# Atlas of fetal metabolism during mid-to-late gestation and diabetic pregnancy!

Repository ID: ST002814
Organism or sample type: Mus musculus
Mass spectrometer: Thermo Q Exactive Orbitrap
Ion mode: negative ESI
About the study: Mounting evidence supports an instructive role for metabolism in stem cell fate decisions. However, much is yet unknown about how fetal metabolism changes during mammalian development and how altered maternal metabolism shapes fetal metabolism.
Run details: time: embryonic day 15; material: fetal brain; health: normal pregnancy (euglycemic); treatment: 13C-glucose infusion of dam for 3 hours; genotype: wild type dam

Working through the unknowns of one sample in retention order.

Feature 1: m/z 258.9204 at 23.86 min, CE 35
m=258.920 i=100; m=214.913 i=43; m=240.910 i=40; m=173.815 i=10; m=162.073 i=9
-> Reads as inorganic or metal-containing ion. Estimated probability 0.65.

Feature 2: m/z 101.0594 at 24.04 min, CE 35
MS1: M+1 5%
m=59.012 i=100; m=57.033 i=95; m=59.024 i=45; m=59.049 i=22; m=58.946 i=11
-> Precursor loses C2H2O to 59.049, C3H6 to 59.012.

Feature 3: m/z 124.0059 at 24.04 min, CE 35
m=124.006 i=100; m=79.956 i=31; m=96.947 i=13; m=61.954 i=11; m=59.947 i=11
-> Reads as inorganic or metal-containing ion. Estimated probability 0.65.

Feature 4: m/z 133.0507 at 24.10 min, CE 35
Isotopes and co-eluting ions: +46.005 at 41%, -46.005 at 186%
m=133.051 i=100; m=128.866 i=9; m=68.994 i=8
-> Ion formula probably C5H9O4-. A better scan would help confirm this.

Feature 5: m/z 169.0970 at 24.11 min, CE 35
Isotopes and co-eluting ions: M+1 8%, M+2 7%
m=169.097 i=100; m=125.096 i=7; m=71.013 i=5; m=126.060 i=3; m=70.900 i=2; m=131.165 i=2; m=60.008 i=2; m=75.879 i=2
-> Ion formula C8H13N2O2-; adduct and structure open. A better scan would help confirm this.

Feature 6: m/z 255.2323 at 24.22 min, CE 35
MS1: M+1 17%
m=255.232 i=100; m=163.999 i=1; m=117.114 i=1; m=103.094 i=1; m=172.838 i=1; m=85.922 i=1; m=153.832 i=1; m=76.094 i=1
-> Ion formula probably C16H31O2-.

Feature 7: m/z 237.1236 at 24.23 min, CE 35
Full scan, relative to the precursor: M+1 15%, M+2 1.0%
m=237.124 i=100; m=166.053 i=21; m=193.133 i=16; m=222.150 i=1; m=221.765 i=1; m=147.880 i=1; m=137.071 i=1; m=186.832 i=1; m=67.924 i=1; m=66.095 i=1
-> Ion formula probably C12H17N2O3-. A better scan would help confirm this.

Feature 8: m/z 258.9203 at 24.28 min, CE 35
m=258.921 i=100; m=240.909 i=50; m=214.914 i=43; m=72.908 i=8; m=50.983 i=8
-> Reads as inorganic or metal-containing ion. Estimated probability 0.65.

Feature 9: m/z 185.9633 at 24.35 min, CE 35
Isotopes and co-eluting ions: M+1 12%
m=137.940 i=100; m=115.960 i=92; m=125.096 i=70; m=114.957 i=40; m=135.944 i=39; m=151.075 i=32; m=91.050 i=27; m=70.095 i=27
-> Reads as inorganic or metal-containing ion. Estimated probability 0.80.

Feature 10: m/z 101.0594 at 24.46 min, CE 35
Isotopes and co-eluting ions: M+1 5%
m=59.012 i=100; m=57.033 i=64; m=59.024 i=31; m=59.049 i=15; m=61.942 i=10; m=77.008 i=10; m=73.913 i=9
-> Precursor loses C2H2O to 59.049, C3H6 to 59.012.

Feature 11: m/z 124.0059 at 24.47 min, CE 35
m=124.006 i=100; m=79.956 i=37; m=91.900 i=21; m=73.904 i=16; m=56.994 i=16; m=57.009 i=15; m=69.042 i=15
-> Reads as inorganic or metal-containing ion. A better scan would help confirm this. Estimated probability 0.78. The spectrum may be mixed.

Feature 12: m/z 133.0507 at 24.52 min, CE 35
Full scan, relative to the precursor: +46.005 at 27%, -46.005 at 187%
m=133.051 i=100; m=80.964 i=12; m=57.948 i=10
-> Ion formula probably C5H9O4-. A better scan would help confirm this.

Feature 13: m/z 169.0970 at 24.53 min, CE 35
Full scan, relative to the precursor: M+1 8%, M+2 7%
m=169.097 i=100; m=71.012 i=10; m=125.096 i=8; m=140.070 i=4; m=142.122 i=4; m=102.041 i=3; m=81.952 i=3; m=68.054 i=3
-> Ion formula probably C8H13N2O2-. This spectrum alone may not be enough to confirm it.

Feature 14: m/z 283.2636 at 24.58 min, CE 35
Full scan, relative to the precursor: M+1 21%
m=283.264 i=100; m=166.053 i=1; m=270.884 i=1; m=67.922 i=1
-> Ion formula C18H35O2-; adduct and structure open.

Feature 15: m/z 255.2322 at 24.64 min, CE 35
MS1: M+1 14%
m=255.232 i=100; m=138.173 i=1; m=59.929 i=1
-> Ion formula C16H31O2-; adduct and structure open. A better scan would help confirm this.

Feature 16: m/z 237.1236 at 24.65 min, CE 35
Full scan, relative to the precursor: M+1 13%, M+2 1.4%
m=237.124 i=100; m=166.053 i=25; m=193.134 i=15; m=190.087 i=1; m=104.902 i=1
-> Ion formula probably C12H17N2O3-. A better scan would help confirm this.
